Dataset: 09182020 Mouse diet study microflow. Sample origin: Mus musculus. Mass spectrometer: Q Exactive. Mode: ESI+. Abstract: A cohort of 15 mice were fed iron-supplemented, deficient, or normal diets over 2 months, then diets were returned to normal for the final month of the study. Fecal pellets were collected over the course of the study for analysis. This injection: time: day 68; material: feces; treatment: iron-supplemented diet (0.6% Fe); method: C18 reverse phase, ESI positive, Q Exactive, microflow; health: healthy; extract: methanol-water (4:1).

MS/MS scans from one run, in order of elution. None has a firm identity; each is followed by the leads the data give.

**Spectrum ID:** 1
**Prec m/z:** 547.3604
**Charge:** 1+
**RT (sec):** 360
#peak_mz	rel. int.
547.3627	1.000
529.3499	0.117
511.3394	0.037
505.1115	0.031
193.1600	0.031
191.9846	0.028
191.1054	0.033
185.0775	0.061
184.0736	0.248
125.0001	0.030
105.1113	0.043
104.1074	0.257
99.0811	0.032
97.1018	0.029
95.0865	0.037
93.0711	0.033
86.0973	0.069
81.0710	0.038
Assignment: Losses from the precursor: H2O to 529.3499, 2 H2O to 511.3394. By mass alone: 104.1074 C5H14NO+, 99.0811 C6H11O+, 97.1018 C7H13+. Possible markers: 104.1074 (choline). No formula scored well. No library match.

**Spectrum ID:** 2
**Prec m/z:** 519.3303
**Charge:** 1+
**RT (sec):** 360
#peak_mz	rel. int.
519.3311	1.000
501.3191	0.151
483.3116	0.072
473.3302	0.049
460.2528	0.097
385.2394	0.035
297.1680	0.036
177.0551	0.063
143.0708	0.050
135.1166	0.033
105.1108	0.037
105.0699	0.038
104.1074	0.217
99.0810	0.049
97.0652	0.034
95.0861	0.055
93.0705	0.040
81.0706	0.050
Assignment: Losses from the precursor: 2 H2O to 483.3116. By mass alone: 143.0708 C7H11O3+, 105.0699 C8H9+, 104.1074 C5H14NO+, 99.0810 C6H11O+, 97.0652 C6H9O+, 95.0861 C7H11+, 93.0705 C7H9+, 81.0706 C6H9+. Possible markers: 104.1074 (choline). No formula scored well. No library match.

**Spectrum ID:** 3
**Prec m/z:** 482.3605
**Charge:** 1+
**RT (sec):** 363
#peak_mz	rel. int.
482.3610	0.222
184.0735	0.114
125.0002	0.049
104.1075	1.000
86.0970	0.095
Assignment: Likely the lipid LPC O-16:0 (C24H52NO6P, [M+H]+). (p = 0.84).
Peak formulas, by exact mass: 86.0970 C5H12N+ | 104.1075 C5H14NO+ | 125.0002 C2H6O4P+ | 184.0735 C5H15NO4P+ | 482.3610 C24H53NO6P+ precursor

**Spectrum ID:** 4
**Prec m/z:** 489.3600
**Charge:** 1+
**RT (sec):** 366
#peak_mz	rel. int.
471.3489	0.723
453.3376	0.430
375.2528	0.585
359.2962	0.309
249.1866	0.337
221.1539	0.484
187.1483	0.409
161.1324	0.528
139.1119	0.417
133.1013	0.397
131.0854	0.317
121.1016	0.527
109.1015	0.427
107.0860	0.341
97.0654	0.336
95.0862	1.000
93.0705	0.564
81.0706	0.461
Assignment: By mass alone: 161.1324 C12H17+, 139.1119 C9H15O+, 131.0854 C10H11+, 109.1015 C8H13+, 107.0860 C8H11+, 97.0654 C6H9O+, 95.0862 C7H11+, 93.0705 C7H9+, 81.0706 C6H9+. No formula scored well. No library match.

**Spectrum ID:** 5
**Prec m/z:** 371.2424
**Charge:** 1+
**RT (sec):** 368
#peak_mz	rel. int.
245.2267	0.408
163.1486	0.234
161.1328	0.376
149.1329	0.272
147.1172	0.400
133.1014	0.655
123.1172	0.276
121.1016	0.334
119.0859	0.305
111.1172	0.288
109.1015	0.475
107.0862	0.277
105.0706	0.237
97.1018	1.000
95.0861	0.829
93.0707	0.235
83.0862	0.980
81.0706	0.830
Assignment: Likely formula C20H34O6 ([M+H]+, ion C20H35O6+). This scan alone may not settle the call. (p = 0.74).
Peak formulas, by exact mass: 81.0706 C6H9+ | 83.0862 C6H11+ | 93.0707 C7H9+ | 95.0861 C7H11+ | 97.1018 C7H13+ | 105.0706 C8H9+ | 107.0862 C8H11+ | 109.1015 C8H13+ | 111.1172 C8H15+ | 119.0859 C9H11+ | 123.1172 C9H15+ | 147.1172 C11H15+ | 149.1329 C11H17+ | 161.1328 C12H17+ | 163.1486 C12H19+ | 245.2267 C18H29+

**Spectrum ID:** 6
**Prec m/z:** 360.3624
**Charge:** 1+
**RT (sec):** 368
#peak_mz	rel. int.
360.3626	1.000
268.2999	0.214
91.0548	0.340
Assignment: [M]+ of C25H46N: Cetalkonium, CCCCCCCCCCCCCCCC[N+](C)(C)Cc1ccccc1, or an isomer much like it. (p = 0.94).
Peak formulas, by exact mass: 91.0548 C7H7+ | 268.2999 C18H38N+ | 360.3626 C25H46N+ precursor
Ranked candidates for C25H46N [M]+: Cetalkonium, CCCCCCCCCCCCCCCC[N+](C)(C)Cc1ccccc1, p=0.94 | other, p=0.06

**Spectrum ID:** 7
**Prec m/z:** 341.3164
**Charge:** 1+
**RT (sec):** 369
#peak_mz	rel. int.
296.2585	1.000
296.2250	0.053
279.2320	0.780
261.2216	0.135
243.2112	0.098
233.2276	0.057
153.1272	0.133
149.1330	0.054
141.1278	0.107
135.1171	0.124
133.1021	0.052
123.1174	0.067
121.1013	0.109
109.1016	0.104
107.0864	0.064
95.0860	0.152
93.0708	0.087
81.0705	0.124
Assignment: Losses from the precursor: C2H7N to 296.2585. By mass alone: 149.1330 C11H17+, 141.1278 C9H17O+, 123.1174 C9H15+, 109.1016 C8H13+, 95.0860 C7H11+, 81.0705 C6H9+. Tentative formulas, best first: C20H41N2O2+ 0.46. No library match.

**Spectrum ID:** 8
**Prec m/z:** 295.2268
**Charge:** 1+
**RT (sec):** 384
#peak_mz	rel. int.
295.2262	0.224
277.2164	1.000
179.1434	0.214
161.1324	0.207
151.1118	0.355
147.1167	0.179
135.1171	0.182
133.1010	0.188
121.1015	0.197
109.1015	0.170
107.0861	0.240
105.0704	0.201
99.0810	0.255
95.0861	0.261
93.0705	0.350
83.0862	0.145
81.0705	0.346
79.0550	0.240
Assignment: Likely formula C18H30O3 ([M+H]+, ion C18H31O3+). (p = 0.97).
Peak formulas, by exact mass: 79.0550 C6H7+ | 81.0705 C6H9+ | 83.0862 C6H11+ | 93.0705 C7H9+ | 95.0861 C7H11+ | 99.0810 C6H11O+ | 105.0704 C8H9+ | 107.0861 C8H11+ | 109.1015 C8H13+ | 147.1167 C11H15+ | 151.1118 C10H15O+ | 161.1324 C12H17+ | 179.1434 C12H19O+ | 277.2164 C18H29O2+ | 295.2262 C18H31O3+ precursor
